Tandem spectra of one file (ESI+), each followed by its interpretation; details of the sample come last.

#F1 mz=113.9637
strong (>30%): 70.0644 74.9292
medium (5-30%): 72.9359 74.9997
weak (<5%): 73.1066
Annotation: Reads as inorganic or metal-containing ion. A better scan would help confirm this. RT = 11.9 min

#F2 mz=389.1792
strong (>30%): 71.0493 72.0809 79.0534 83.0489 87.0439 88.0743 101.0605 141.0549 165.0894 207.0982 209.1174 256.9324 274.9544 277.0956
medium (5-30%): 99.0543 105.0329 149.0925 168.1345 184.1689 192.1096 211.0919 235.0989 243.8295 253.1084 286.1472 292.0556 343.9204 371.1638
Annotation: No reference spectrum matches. No confident formula. Neutral losses: C6H12O6 to 209.1174. By mass alone: 141.0549 C7H9O3+, 101.0605 C5H9O2+, 87.0439 C4H7O2+, 79.0534 C6H7+, 72.0809 C4H10N+, 71.0493 C4H7O+. RT = 11.9 min

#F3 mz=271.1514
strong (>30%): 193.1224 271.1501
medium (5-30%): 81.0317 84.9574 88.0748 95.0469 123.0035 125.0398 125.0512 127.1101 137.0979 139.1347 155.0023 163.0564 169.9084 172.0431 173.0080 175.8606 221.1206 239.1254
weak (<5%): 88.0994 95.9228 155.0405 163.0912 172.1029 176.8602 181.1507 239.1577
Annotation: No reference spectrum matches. No confident formula. Neutral losses: CH4O to 239.1254. By mass alone: 88.0748 C4H10NO+. RT = 11.9 min

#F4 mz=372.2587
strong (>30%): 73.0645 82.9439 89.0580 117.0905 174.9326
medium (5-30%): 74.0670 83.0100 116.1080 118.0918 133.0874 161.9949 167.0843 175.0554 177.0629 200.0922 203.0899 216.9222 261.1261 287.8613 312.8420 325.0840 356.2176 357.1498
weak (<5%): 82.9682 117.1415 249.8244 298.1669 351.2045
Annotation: Ion formula probably C16H38NO8+. RT = 11.9 min

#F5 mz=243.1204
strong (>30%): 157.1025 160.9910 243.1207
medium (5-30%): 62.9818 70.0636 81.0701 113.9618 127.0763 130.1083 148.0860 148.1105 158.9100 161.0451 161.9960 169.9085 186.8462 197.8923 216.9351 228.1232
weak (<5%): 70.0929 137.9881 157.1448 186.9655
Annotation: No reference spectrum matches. No confident formula. By mass alone: 148.0860 C8H10N3+, 81.0701 C6H9+. RT = 12.0 min

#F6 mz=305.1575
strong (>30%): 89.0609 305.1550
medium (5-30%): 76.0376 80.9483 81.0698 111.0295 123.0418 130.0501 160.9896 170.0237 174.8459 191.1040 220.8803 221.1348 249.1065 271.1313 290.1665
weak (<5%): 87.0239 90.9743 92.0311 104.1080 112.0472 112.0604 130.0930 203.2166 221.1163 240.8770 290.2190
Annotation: Ion formula probably C12H26NaO7+. A better scan would help confirm this. RT = 12.0 min

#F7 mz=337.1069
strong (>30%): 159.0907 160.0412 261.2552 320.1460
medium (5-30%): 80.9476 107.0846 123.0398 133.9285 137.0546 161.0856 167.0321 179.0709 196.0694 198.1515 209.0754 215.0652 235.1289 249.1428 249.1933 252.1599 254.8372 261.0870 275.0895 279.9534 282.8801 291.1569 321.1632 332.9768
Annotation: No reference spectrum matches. No confident formula. By mass alone: 159.0907 C10H11N2+, 107.0846 C8H11+. RT = 12.0 min

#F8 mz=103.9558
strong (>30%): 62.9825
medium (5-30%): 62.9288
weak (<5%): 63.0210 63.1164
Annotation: Reads as inorganic or metal-containing ion. A better scan would help confirm this. RT = 12.0 min

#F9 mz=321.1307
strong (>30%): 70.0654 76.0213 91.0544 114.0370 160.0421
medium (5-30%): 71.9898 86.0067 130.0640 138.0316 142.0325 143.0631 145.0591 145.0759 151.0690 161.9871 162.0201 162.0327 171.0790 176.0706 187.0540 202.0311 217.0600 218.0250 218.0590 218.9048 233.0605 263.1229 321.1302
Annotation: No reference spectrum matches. No confident formula. By mass alone: 145.0759 C9H9N2+, 91.0544 C7H7+, 70.0654 C4H8N+. RT = 12.1 min

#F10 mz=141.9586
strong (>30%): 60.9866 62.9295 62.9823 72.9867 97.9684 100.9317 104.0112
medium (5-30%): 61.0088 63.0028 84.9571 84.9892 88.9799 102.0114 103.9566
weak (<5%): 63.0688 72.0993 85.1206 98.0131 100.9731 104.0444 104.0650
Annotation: Reads as inorganic or metal-containing ion. RT = 12.1 min

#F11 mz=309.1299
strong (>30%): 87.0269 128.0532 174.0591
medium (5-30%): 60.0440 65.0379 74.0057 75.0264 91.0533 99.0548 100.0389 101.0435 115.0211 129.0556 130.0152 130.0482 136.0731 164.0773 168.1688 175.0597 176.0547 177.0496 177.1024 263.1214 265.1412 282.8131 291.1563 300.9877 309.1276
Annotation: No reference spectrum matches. Ranked ion formulas (unconfirmed): C12H25N2O3S2+ 0.50. By mass alone: 100.0389 C4H6NO2+, 99.0548 C4H7N2O+, 91.0533 C7H7+, 65.0379 C5H5+, 60.0440 C2H6NO+. RT = 12.1 min

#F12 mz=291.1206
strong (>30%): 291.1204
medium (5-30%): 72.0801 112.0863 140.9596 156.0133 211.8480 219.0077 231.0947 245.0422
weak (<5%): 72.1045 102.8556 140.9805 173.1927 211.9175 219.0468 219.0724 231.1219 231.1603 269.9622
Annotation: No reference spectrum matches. No confident formula. By mass alone: 112.0863 C5H10N3+, 72.0801 C4H10N+. RT = 12.1 min

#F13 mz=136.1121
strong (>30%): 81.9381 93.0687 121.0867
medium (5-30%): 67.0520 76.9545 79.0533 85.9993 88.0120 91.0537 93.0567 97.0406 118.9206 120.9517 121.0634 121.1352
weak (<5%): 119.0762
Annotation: Ion formula C9H14N+; adduct and structure open. Much of the strong signal is not assigned to this ion. RT = 12.1 min

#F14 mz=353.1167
strong (>30%): 91.0546 [C7H7+] 128.0532 [C6H10NS+] 160.0430 [C6H10NO2S+ (C10H11NO3 lost)] 174.0589 [C7H12NO2S+ (C9H9NO3 lost)]
medium (5-30%): 76.0388 [C2H6NO2+] 87.0271 [C4H7S+] 95.0682 99.0524 100.0387 [C4H6NO2+] 102.0363 [C4H8NS+] 114.0371 [C5H8NS+] 129.0574 136.0762 [C8H10NO+] 144.0651 [C6H10NO3+] 145.0784 [C6H13N2S+] 161.0463 162.0362 [C9H8NS+ (C7H13NO5 lost)] 175.0600 176.0530 [C10H10NS+ (C6H11NO5 lost)] 177.1019 [C10H13N2O+ (C6H8O4S lost)] 217.0644 [C8H13N2O3S+ (C8H8O2 lost)] 220.0437 [C11H10NO2S+ (C5H11NO3 lost)] 263.1197 [C14H19N2OS+ (C2H2O4 lost)] 309.1276 [C15H21N2O3S+ (CO2 lost)]
weak (<5%): 104.0505 130.0477 160.0979 172.0561
Annotation: Tentatively Benzylpenicilloic acid, CC1(C)SC(C(NC(=O)Cc2ccccc2)C(=O)O)NC1C(=O)O (C16H20N2O5S, [M+H]+). Likely class: Carboxylic acids and derivatives. RT = 12.2 min.
Structure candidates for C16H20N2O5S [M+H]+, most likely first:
  Benzylpenicilloic acid, CC1(C)SC(C(NC(=O)Cc2ccccc2)C(=O)O)NC1C(=O)O: 0.67
  CC1(C)C(C(=O)O)N2C(=O)C(NC(=O)Cc3ccccc3)C2[SH]1O: 0.07
  something else: 0.26

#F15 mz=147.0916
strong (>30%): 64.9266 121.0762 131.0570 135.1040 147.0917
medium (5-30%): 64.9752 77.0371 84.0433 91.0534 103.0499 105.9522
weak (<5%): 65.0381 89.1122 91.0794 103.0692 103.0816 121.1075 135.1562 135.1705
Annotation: Ion formula probably C9H11N2+. Much of the strong signal is not assigned to this ion. RT = 12.2 min

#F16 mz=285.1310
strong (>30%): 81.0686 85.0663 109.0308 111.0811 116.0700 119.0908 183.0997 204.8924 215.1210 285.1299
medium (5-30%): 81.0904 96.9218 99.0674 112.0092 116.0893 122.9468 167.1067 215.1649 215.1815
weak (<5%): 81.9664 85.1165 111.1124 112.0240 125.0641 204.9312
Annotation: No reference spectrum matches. No confident formula. By mass alone: 116.0700 C5H10NO2+, 111.0811 C7H11O+. RT = 12.2 min

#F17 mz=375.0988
strong (>30%): 79.0535 [C6H7+] 135.0007 191.0367 [C7H11O4S+ (C9H9N2NaO lost)] 253.1304 [C14H18N2NaO+ (C2H2O4S lost)] 331.1095 [C15H20N2NaO3S+ (CO2 lost)]
medium (5-30%): 69.0686 113.1060 123.1162 [C9H15+] 159.0659 [C7H11O4+] 188.1235 199.0821 213.1193 233.0696 239.0776 [C12H12N2NaO2+ (C4H8O3S lost)] 252.9469 253.1575 254.1345 276.0162 [C10H9N2NaO4S+•] 277.8166 288.8828 298.2331 305.1485 313.0351 329.0781 340.1899 360.4106
weak (<5%): 253.7648 254.2878
Annotation: Likely formula C16H20N2O5S ([M+Na]+, ion C16H20N2NaO5S+). A better scan would help confirm this. RT = 12.2 min.
Structure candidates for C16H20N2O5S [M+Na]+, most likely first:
  Benzylpenicilloic acid, CC1(C)SC(C(NC(=O)Cc2ccccc2)C(=O)O)NC1C(=O)O: 0.43
  CC(C)(S)C(NC=C(NC(=O)Cc1ccccc1)C(=O)O)C(=O)O: 0.08
  CC1(C)C(C(=O)O)N2C(=O)C(NC(=O)Cc3ccccc3)C2[SH]1O: 0.04
  something else: 0.45

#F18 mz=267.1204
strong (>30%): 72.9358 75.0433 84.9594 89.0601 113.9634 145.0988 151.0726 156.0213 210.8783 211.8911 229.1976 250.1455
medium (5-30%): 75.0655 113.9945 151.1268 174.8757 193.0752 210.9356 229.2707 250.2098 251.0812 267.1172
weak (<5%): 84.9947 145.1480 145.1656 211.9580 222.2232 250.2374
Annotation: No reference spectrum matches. No confident formula. By mass alone: 89.0601 C4H9O2+, 75.0433 C3H7O2+. RT = 12.2 min

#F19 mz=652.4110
strong (>30%): 89.0597 [C4H9O2+ (piece *CCOCCO)] 652.4091 [precursor]
medium (5-30%): 72.0796 87.0444 [C4H7O2+] 131.0699 [C6H11O3+] 133.0845 134.0923 176.0994 177.1118 [C8H17O4+ (piece *CCOCCOCCOCCO)] 178.1154 245.1767 269.9061 289.1609 309.1917 [C14H29O7+ (piece *CCOCCOCCOCCOCCOCCOCCO)] 402.8298 486.2940 548.3283 [C23H50NO13+ (C5H12O2 lost)] 558.9531 563.1910 575.9242 595.5509 607.7767 611.6865 618.3695 [C27H56NO14+ (CH6O lost)] 628.9789 631.7614 635.3839 [C28H59O15+ (NH3 lost)] 636.3861
Annotation: [M+NH4]+ of C28H58O15, probably HO-PEG14-OH, OCCOCCOCCOCCOCCOCCOCCOCCOCCOCCOCCOCCOCCOCCO. Likely class: Organooxygen compounds. RT = 12.2 min.
Structure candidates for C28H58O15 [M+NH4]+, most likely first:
  HO-PEG14-OH, OCCOCCOCCOCCOCCOCCOCCOCCOCCOCCOCCOCCOCCOCCO: 0.83
  something else: 0.17

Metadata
Organism: Homo sapiens
Acquired on: 6540 Q-TOF LC/MS
Sample: treatment: unstimulated control; time: 16 h; material: MAIT cells (CD161+ TCR Va7.2+), intracellular extract
Study: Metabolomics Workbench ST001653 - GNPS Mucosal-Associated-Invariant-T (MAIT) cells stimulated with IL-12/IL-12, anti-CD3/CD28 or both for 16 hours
